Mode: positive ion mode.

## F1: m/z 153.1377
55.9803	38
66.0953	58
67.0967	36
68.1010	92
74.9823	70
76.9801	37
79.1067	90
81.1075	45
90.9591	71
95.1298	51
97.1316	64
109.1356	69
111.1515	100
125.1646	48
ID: Ion formula C9H17N2+; adduct and structure open. A better scan would help confirm this. Some main peaks are unassigned, so the spectrum may be mixed. RT 32 s.

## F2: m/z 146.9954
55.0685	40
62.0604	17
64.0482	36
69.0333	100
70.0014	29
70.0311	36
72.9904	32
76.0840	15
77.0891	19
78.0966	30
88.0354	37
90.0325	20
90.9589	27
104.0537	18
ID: Reads as inorganic or metal-containing ion. A better scan would help confirm this. Confidence 0.76. RT 34 s.

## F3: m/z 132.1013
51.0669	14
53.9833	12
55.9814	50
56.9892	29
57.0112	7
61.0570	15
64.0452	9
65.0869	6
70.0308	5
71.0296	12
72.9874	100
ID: Ion formula C6H14NO2+; adduct and structure open. Some main peaks are unassigned, so the spectrum may be mixed. RT 32 s.

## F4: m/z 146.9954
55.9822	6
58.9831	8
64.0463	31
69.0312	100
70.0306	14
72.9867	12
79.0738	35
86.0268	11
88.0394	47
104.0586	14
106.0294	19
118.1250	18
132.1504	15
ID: Reads as inorganic or metal-containing ion. A better scan would help confirm this. Confidence 0.75. RT 30 s.

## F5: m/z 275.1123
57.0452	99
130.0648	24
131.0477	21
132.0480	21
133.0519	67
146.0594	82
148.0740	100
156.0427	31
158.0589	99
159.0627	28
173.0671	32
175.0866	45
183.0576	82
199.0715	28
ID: Formula candidates: C13H15N4O3+ (81% of fragment height). Fragments with one fitting formula: 57.0452 C2H5N2+. RT 35 s.

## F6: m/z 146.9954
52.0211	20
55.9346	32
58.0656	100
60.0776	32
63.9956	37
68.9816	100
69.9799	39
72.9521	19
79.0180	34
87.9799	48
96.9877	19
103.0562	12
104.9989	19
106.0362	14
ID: Reads as inorganic or metal-containing ion. A better scan would help confirm this. Confidence 0.78. RT 35 s.

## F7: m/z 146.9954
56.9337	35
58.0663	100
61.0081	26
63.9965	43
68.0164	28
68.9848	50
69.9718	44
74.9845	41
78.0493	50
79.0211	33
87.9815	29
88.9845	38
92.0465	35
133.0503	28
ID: Reads as inorganic or metal-containing ion. A better scan would help confirm this. Confidence 0.77. RT 34 s.

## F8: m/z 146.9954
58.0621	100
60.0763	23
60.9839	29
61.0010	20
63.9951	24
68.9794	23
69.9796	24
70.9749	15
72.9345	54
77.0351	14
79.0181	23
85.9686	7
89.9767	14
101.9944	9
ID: Reads as inorganic or metal-containing ion. A better scan would help confirm this. Confidence 0.78. RT 31 s.

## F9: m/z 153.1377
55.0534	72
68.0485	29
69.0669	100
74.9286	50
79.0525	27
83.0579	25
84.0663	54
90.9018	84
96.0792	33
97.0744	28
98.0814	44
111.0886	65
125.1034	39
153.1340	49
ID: Ion formula C9H17N2+; adduct and structure open. A better scan would help confirm this. Some main peaks are unassigned, so the spectrum may be mixed. RT 31 s.

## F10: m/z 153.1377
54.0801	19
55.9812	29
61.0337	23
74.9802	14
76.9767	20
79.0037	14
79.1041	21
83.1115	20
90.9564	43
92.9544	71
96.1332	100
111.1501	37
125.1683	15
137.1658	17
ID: Ion formula C9H17N2+; adduct and structure open. A better scan would help confirm this. Some main peaks are unassigned, so the spectrum may be mixed. RT 31 s.

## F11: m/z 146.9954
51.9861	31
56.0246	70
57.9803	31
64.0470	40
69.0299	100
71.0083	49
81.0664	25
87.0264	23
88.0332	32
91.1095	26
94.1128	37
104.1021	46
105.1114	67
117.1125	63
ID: Reads as inorganic or metal-containing ion. A better scan would help confirm this. Confidence 0.75. RT 33 s.

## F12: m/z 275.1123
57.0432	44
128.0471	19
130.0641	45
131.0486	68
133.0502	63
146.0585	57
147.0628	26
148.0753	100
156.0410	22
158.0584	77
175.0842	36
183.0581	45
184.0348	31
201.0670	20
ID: Formula candidates: C13H15N4O3+ (78% of fragment height). Fragments with one fitting formula: 57.0432 C2H5N2+. RT 34 s.

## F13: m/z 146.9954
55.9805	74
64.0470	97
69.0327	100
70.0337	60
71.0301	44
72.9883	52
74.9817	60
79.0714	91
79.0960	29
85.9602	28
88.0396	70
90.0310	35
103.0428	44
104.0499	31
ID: Reads as inorganic or metal-containing ion. A better scan would help confirm this. Confidence 0.78. RT 32 s.

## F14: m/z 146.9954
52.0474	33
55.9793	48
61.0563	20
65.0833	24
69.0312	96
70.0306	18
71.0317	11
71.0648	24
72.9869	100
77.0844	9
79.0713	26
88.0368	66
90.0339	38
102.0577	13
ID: Reads as inorganic or metal-containing ion. A better scan would help confirm this. Confidence 0.77. RT 31 s.

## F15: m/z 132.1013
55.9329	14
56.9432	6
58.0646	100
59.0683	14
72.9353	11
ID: Ion C6H14NO2+, likely [M+H]+ of C6H13NO2; structure open. Likely class: Carboxylic acids and derivatives. Confidence 0.73. RT 33 s.
Assigned peaks: 58.0646 C3H8N+ (C3H6O2 lost)

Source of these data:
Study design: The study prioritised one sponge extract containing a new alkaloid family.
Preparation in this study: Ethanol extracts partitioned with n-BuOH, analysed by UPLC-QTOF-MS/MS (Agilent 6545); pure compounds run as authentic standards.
Method: UPLC-QTOF MS/MS, Agilent 6545
Run type: standard
Dataset: Marine Specimens Lab
Accession: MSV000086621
